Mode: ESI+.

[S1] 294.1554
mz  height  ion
81.033  8  C5H5O+
84.044  9  C4H6NO+
84.082  26  C5H10N+
85.041  15
86.098  10  C5H12N+
98.062  11
98.097  13  C6H12N+ (C6H12O7 lost)
107.049  23  C7H7O+ (C5H17NO6 lost)
109.028  9  C6H5O2+ (C6H19NO5 lost)
110.073  8
126.056  23  C6H8NO2+ (C6H16O5 lost)
128.108  14  C7H14NO+ (C5H10O6 lost)
130.086  8  C6H12NO2+ (C6H12O5 lost)
136.077  29  C8H10NO+ (C4H14O6 lost)
138.056  100  C7H8NO2+ (C5H16O5 lost)
139.059  8
144.066  35  C6H10NO3+ (C6H14O4 lost)
161.068  23
169.096  10
170.120  8
210.113  13  C11H16NO3+ (CH8O4 lost)
212.127  26
230.141  78  C11H20NO4+ (CH2O2 + H2O lost)
247.145  18
258.136  32  C12H20NO5+ (2 H2O lost)
275.140  46
276.145  29  C12H22NO6+ (H2O lost)
292.161  9
-> Tentative composition C12H24NO7+. A better scan would help confirm this. (p = 0.89). Retention time: 41 s.

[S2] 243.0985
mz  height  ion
83.062  3
84.048  5
84.085  4
86.097  6  C5H12N+ (C5H3NO5 lost)
99.043  4
103.055  4
110.026  12
117.055  4
120.038  4
120.080  14  C8H10N+ (C2H5NO5 lost)
127.051  100  C5H7N2O2+ (C5H8O3 lost)
128.053  8
130.088  4
234.952  4
-> [M+H]+ of C10H14N2O5; best candidate, uncertain: Thymidine, Cc1cn(C2CC(O)C(CO)O2)c(=O)[nH]c1=O. Class: Pyrimidine nucleosides. (p = 0.51). Retention time: 82 s.
Chance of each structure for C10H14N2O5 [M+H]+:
Thymidine, Cc1cn(C2CC(O)C(CO)O2)c(=O)[nH]c1=O, p=0.51
CC=C1C(=O)NC(=O)N1C1CC(O)C(CO)O1, p=0.04
not listed, p=0.45

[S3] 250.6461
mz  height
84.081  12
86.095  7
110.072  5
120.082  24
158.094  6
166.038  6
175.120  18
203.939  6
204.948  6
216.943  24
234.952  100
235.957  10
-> No confident match or formula. Retention time: 104 s.

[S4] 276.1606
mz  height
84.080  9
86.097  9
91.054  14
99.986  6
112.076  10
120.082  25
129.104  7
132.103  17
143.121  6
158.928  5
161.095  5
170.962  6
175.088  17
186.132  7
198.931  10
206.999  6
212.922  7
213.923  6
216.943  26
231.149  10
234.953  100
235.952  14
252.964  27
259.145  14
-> Tentative composition C16H22NO3+. Much of the strong signal is not assigned to this ion. Retention time: 108 s.

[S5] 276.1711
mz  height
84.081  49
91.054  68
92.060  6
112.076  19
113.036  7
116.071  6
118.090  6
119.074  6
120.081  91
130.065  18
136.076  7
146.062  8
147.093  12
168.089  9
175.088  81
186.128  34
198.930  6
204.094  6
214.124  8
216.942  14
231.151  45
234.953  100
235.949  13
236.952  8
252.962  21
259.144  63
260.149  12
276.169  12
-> Mass differences fit NH3 to 259.144, CH3NO to 231.151. Fragments with one fitting formula: 120.081 C8H10N+, 116.071 C5H10NO2+, 91.054 C7H7+, 84.081 C5H10N+. Retention time: 122 s.

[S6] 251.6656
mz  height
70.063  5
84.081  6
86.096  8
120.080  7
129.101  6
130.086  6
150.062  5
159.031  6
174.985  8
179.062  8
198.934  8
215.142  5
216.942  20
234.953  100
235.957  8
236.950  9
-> Unknown. Retention time: 139 s.

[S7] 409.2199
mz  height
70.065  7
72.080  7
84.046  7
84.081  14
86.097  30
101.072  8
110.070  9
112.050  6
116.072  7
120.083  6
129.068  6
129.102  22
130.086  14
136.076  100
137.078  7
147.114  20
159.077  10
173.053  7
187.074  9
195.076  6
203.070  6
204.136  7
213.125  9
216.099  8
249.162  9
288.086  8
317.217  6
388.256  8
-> Fragments with one fitting formula: 116.072 C5H10NO2+, 112.050 C4H6N3O+, 101.072 C4H9N2O+, 86.097 C5H12N+, 84.081 C5H10N+, 72.080 C4H10N+, 70.065 C4H8N+. Candidate ion formulas, none certain: C17H33N2O9+, score 0.11. Retention time: 160 s.

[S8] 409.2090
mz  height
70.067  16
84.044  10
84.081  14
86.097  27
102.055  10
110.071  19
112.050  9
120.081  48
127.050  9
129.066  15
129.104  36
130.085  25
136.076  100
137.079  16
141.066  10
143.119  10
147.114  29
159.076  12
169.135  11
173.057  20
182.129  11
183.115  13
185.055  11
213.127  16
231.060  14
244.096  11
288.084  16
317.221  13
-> Fragments with one fitting formula: 129.104 C6H13N2O+, 112.050 C4H6N3O+, 102.055 C4H8NO2+, 86.097 C5H12N+, 84.081 C5H10N+. Retention time: 161 s.

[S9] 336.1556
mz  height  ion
70.066  16  C4H8N+
72.081  14  C4H10N+
84.045  11  C4H6NO+
84.081  32  C5H10N+
86.097  56  C5H12N+
110.071  31  C5H8N3+
120.082  40  C8H10N+
129.103  43  C6H13N2O+
130.087  35  C6H12NO2+
136.077  76  C8H10NO+
143.118  12  C7H15N2O+ (C9H7NO4 lost)
147.114  29  C6H15N2O2+ (C10H7NO3 lost)
156.076  11
159.083  13
176.082  12  C9H10N3O+ (C7H12O4 lost)
187.109  12  C8H15N2O3+ (C8H7NO2 lost)
212.118  11  C13H14N3+ (C3H8O5 lost)
215.136  13
230.129  19  C13H16N3O+ (C3H6O4 lost)
240.114  11  C14H14N3O+ (C2H8O4 lost)
246.123  55  C13H16N3O2+ (C3H6O3 lost)
258.125  84  C14H16N3O2+ (C2H6O3 lost)
259.126  11
272.139  22  C15H18N3O2+ (CH2O2 + H2O lost)
276.136  100  C14H18N3O3+ (C2H4O2 lost)
277.134  12
300.135  32  C16H18N3O3+ (2 H2O lost)
318.144  17  C16H20N3O4+ (H2O lost)
-> Likely formula C16H21N3O5 ([M+H]+, ion C16H22N3O5+). (p = 0.81). Retention time: 168 s.

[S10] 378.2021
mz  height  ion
70.065  29  C4H8N+
72.081  13  C4H10N+
84.082  34  C5H10N+
86.097  44  C5H12N+
102.056  11  C4H8NO2+
110.071  36  C5H8N3+
116.071  23  C5H10NO2+
120.081  51  C8H10N+
129.103  36  C6H13N2O+
130.065  16  C9H8N+
130.085  33
136.076  100  C8H10NO+
137.079  17
146.062  13  C9H8NO+
147.114  29  C6H15N2O2+
152.072  13  C8H10NO2+
159.092  15  C10H11N2+
169.135  68  C9H17N2O+
171.088  11
183.113  10  C9H15N2O2+ (C10H13NO3 lost)
187.148  14  C14H19+ (C5H9N3O5 lost)
188.072  39  C11H10NO2+ (C8H18N2O3 lost)
197.131  10  C10H17N2O2+ (C9H11NO3 lost)
205.095  10
217.099  13  C12H13N2O2+ (C7H15NO3 lost)
221.100  10
235.146  14  C13H19N2O2+ (C6H9NO3 lost)
258.147  12  C11H20N3O4+ (C8H8O lost)
-> [M+H]+ of C19H27N3O5; a weak lead is Tyr-Pro-Val, CC(C)C(NC(=O)C1CCCN1C(=O)C(N)Cc1ccc(O)cc1)C(=O)O or something close to it. A better scan would help confirm this. (p = 0.61). Retention time: 173 s.
Chance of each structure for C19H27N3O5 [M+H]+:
Tyr-Pro-Val, CC(C)C(NC(=O)C1CCCN1C(=O)C(N)Cc1ccc(O)cc1)C(=O)O, p=0.61
not listed, p=0.39

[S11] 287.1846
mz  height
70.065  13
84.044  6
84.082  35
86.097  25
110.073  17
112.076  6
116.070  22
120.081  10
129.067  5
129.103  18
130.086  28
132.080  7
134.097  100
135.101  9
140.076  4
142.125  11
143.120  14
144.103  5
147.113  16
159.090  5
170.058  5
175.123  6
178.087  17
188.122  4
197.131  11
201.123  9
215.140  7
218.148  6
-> Fragments with one fitting formula: 134.097 C9H12N+, 86.097 C5H12N+, 84.082 C5H10N+, 70.065 C4H8N+. Retention time: 173 s.

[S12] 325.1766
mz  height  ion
70.064  7  C4H8N+
84.081  10  C5H10N+
86.097  24  C5H12N+
91.056  6
101.060  12  C5H9O2+
107.060  5  C6H7N2+
110.070  14
116.071  6  C5H10NO2+
119.049  5  C8H7O+
120.081  30  C8H10N+
127.039  5  C6H7O3+ (C10H18N2O2 lost)
129.103  12  C6H13N2O+ (C10H12O4 lost)
130.086  18  C6H12NO2+ (C10H13NO3 lost)
136.075  22  C8H10NO+ (C8H15NO4 lost)
147.114  8  C6H15N2O2+ (C10H10O3 lost)
148.115  5
156.079  5
175.121  5
177.103  5  C10H13N2O+ (C6H12O4 lost)
183.150  8  C10H19N2O+ (C6H6O4 lost)
189.104  13  C11H13N2O+ (C5H12O4 lost)
207.114  100  C11H15N2O2+ (C5H10O3 lost)
208.119  7
225.125  10  C11H17N2O3+ (C5H8O2 lost)
248.165  5  C15H22NO2+ (CH3NO3 lost)
280.169  11
306.207  10
325.177  77  C16H25N2O5+ precursor
-> Tentative composition C16H25N2O5+. This spectrum alone may not be enough to confirm it. (p = 0.68). Retention time: 176 s.

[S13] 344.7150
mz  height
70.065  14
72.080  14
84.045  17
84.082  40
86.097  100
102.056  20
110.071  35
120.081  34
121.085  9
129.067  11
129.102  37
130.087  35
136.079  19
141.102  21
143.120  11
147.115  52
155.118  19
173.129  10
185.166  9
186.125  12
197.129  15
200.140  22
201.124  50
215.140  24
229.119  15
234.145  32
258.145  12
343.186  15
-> Fragments with one fitting formula: 102.056 C4H8NO2+, 86.097 C5H12N+, 84.082 C5H10N+, 84.045 C4H6NO+, 72.080 C4H10N+, 70.065 C4H8N+. Retention time: 178 s.

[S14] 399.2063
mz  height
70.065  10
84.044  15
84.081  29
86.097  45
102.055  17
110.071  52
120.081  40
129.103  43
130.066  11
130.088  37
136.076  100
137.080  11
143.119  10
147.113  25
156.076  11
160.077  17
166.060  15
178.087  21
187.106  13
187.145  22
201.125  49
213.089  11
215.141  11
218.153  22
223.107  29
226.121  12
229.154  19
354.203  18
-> Fragments with one fitting formula: 130.088 C6H12NO2+, 130.066 C9H8N+, 102.055 C4H8NO2+, 86.097 C5H12N+, 84.081 C5H10N+, 70.065 C4H8N+. Retention time: 180 s.

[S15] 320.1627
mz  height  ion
70.065  28  C4H8N+
72.079  15
84.045  8  C4H6NO+
84.080  20  C5H10N+
86.097  100  C5H12N+
102.054  11  C4H8NO2+
103.056  11  C8H7+
104.051  8  C7H6N+
107.050  9  C7H7O+
110.071  46  C5H8N3+
114.092  12  C6H12NO+
120.082  52  C8H10N+
129.103  30  C6H13N2O+ (C7H13NO3S lost)
130.086  28  C6H12NO2+ (C7H14N2O2S lost)
133.032  14  C5H9O2S+ (C8H17N3O2 lost)
135.067  11
136.076  20  C8H10NO+ (C5H16N2O3S lost)
143.119  50  C7H15N2O+ (C6H11NO3S lost)
147.114  19  C6H15N2O2+ (C7H11NO2S lost)
150.060  28  C5H12NO2S+ (C8H14N2O2 lost)
159.114  77  C7H15N2O2+ (C6H11NO2S lost)
160.074  9
160.119  11
166.095  9
173.058  9
173.128  17  C8H17N2O2+ (C5H9NO2S lost)
201.125  14  C9H17N2O3+ (C4H9NOS lost)
219.115  18  C12H15N2O2+ (CH11NO2S lost)
-> Tentative composition C13H26N3O4S+. This spectrum alone may not be enough to confirm it. (p = 0.53). Retention time: 181 s.

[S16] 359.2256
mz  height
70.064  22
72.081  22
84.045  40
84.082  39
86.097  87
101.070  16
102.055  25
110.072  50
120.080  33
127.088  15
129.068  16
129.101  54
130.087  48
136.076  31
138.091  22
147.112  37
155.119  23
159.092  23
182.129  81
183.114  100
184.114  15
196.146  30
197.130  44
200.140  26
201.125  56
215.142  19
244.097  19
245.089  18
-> Fragments with one fitting formula: 147.112 C6H15N2O2+, 127.088 C6H11N2O+, 102.055 C4H8NO2+, 101.070 C4H9N2O+, 86.097 C5H12N+, 84.082 C5H10N+, 84.045 C4H6NO+, 72.081 C4H10N+. Retention time: 181 s.

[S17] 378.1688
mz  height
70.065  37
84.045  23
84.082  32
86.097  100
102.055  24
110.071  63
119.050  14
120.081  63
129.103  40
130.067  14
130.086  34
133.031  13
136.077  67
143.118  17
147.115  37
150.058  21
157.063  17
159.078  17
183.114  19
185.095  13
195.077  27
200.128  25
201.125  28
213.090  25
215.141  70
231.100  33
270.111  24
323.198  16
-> Fragments with one fitting formula: 130.067 C9H8N+, 102.055 C4H8NO2+, 86.097 C5H12N+, 84.082 C5H10N+, 84.045 C4H6NO+, 70.065 C4H8N+. Candidate ion formulas, none certain: C18H24N3O6+, score 0.09. Retention time: 183 s.

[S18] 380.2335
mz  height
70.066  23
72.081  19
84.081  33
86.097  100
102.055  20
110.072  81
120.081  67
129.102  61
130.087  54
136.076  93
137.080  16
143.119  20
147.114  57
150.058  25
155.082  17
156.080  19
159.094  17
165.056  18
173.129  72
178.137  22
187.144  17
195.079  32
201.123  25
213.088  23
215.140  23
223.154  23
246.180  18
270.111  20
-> Fragments with one fitting formula: 143.119 C7H15N2O+, 120.081 C8H10N+, 102.055 C4H8NO2+, 86.097 C5H12N+, 84.081 C5H10N+, 72.081 C4H10N+, 70.066 C4H8N+. Retention time: 184 s.

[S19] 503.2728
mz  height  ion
70.065  20  C4H8N+
72.082  26  C4H10N+
84.044  17
86.097  100  C5H12N+
102.056  34  C4H8NO2+
110.071  33  C5H8N3+
120.081  74  C8H10N+
129.066  21  C5H9N2O2+
129.103  34  C6H13N2O+
130.085  26
132.103  31  C6H14NO2+
136.076  73  C8H10NO+
143.119  19  C7H15N2O+
147.113  33  C6H15N2O2+
156.076  16  C6H10N3O2+
157.134  15  C8H17N2O+
159.091  22  C10H11N2+
173.094  20  C7H13N2O3+
173.129  20  C8H17N2O2+
185.164  20  C10H21N2O+
197.127  32
201.123  36  C9H17N2O3+
215.139  69  C10H19N2O3+
217.084  16  C8H13N2O5+
229.158  17  C11H21N2O3+
231.101  22
243.135  95  C11H19N2O4+
244.138  22
-> Tentative composition C22H39N4O9+. (p = 0.74). Retention time: 199 s.
Chance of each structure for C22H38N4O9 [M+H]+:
CC(C)CC(N)C(=O)NC(CCC(=O)O)C(=O)NC(CCC(=O)O)C(=O)NC(CC(C)C)C(=O)O, p=0.13
not listed, p=0.87

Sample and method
Organism or sample type: Mus musculus
Mass spectrometer: maXis
Study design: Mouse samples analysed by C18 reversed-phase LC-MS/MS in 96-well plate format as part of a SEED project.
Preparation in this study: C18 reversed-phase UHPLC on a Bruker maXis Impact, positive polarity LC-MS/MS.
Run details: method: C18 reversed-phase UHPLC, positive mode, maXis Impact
Dataset: SEED - select analysis files
